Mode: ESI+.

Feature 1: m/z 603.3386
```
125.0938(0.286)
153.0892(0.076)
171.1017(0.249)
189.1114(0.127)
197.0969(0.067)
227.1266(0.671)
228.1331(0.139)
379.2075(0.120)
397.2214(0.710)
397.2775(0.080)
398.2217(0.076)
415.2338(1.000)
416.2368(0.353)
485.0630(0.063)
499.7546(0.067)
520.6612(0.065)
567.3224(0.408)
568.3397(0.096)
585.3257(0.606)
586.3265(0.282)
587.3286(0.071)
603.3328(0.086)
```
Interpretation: Neutral losses: H2O to 585.3257. Ion formula probably C30H51O12+. Another ion of the same compound would help confirm this. Elutes at 5.1 min.

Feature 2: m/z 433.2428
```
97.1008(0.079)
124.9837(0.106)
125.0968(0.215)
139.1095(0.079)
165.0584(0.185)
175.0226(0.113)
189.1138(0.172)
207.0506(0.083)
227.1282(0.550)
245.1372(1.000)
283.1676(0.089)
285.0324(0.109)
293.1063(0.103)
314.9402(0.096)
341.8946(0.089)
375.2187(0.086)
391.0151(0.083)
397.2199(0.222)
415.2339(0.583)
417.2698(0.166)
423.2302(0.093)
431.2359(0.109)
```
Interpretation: Neutral losses: 2 H2O to 397.2199. Ion formula probably C21H37O9+. Elutes at 4.1 min.

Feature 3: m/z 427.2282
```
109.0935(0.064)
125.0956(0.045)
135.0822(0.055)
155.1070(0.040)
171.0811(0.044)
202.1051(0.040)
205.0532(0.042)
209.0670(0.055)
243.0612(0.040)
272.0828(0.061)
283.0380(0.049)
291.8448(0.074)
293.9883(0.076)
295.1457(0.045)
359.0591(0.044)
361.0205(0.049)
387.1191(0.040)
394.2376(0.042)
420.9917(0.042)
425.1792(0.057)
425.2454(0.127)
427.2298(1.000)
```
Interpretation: Ion formula probably C20H36NaO8+. A better scan would help confirm this. Elutes at 4.0 min.

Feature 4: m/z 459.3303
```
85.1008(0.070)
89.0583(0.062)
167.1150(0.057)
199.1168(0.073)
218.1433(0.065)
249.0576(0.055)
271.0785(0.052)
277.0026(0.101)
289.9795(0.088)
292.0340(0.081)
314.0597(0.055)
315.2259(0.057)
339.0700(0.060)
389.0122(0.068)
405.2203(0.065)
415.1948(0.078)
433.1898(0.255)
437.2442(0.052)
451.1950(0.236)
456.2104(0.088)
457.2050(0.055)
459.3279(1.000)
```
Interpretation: Ion formula probably C23H48NaO7+. Another ion of the same compound would help confirm this. Elutes at 6.1 min.

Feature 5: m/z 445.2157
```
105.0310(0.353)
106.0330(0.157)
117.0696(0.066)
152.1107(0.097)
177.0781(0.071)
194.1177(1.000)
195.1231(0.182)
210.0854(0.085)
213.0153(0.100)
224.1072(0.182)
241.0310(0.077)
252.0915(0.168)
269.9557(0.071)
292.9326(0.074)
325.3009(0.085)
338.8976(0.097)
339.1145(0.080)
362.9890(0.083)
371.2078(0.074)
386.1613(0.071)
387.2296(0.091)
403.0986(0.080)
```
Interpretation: By mass alone: 117.0696 C9H9+. No confident formula. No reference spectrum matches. Elutes at 5.0 min.

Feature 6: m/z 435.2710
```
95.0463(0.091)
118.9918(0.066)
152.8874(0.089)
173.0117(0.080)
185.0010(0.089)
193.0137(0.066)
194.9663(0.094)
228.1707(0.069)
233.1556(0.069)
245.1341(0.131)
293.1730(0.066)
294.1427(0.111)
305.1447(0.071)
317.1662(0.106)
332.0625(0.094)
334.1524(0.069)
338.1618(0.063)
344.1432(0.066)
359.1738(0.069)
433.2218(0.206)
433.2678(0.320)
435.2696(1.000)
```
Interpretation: Ion formula probably C23H40NaO6+. A better scan would help confirm this. Elutes at 4.4 min.

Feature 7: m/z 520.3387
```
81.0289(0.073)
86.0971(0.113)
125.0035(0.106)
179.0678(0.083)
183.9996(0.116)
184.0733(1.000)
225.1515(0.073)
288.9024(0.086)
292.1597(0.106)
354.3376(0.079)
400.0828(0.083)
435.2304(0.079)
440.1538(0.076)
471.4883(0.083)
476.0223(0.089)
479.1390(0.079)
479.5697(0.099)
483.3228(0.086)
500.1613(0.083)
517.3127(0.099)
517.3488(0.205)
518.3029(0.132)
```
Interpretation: Likely formula C26H50NO7P ([M+H]+, ion C26H51NO7P+). Class: Glycerophospholipids. Elutes at 5.7 min.

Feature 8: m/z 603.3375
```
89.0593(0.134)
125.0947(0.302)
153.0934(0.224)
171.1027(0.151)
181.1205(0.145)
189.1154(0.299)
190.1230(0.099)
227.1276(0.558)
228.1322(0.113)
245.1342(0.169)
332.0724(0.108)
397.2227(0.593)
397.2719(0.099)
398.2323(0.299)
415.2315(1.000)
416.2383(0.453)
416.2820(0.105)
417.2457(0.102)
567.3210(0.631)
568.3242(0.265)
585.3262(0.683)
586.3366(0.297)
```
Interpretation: Neutral losses: H2O to 585.3262. Fragments: 585.3262 C30H49O11+, 415.2315 C21H35O8+. Ion formula probably C30H51O12+. Elutes at 5.1 min.

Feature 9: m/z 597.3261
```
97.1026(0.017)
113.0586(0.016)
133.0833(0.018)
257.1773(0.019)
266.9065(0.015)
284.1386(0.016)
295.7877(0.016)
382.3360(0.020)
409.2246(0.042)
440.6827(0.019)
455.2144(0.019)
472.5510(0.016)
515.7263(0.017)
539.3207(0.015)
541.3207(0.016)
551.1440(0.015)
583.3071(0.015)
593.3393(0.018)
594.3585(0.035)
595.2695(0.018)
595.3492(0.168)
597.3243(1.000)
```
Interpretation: Ion formula probably C29H50NaO11+. A better scan would help confirm this. Elutes at 5.0 min.

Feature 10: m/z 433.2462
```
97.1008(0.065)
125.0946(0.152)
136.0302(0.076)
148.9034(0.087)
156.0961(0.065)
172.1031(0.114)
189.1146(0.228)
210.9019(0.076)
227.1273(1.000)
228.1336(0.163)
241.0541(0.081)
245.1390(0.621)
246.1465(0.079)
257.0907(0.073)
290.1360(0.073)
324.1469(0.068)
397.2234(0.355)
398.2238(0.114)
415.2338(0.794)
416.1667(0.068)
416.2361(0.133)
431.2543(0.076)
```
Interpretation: Neutral losses: H2O to 415.2338, 2 H2O to 397.2234. By mass alone: 97.1008 C7H13+. No confident formula. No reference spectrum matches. Elutes at 4.2 min.

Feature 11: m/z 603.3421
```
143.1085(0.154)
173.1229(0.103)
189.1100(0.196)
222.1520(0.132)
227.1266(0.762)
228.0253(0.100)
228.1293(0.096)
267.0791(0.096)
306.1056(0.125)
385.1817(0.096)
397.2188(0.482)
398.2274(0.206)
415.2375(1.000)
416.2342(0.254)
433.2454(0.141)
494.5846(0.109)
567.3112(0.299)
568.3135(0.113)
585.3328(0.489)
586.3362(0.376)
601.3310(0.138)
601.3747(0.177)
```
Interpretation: Ion formula probably C31H47N4O8+. A better scan would help confirm this. Elutes at 5.1 min.

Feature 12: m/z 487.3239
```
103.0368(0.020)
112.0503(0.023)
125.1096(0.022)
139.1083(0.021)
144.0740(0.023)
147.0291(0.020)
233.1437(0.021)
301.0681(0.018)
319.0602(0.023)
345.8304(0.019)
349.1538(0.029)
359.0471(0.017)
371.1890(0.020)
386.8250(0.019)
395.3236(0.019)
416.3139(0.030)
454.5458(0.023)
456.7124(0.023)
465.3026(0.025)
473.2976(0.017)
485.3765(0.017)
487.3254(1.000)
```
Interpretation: Ion formula probably C24H48NaO8+. Another ion of the same compound would help confirm this. Elutes at 6.1 min.

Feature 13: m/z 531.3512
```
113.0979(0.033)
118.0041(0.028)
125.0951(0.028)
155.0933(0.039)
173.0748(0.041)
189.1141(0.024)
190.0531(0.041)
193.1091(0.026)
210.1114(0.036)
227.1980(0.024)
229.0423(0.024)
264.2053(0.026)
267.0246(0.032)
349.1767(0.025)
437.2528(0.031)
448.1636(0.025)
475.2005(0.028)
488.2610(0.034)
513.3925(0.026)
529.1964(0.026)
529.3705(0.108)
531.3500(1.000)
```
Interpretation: Ion formula probably C26H52NaO9+. Another ion of the same compound would help confirm this. Elutes at 6.1 min.

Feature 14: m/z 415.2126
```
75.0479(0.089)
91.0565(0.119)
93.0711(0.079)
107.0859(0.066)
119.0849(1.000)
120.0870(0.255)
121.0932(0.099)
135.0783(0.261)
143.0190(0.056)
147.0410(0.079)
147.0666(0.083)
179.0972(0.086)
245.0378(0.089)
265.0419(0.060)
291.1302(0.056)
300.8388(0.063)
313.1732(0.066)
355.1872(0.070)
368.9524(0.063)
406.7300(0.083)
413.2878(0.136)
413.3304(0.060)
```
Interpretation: Ion formula probably C24H31O6+. Elutes at 5.0 min.

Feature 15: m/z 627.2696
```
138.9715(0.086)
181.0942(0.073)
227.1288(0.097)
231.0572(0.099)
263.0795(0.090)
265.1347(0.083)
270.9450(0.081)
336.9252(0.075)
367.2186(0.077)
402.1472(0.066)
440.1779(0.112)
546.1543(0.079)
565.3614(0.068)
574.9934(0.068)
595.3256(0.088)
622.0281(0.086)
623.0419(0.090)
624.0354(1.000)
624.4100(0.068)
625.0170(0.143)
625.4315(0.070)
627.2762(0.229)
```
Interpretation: Ion formula probably C36H39N2O8+. Another ion of the same compound would help confirm this. Much of the strong signal is not assigned to this ion. Elutes at 4.9 min.
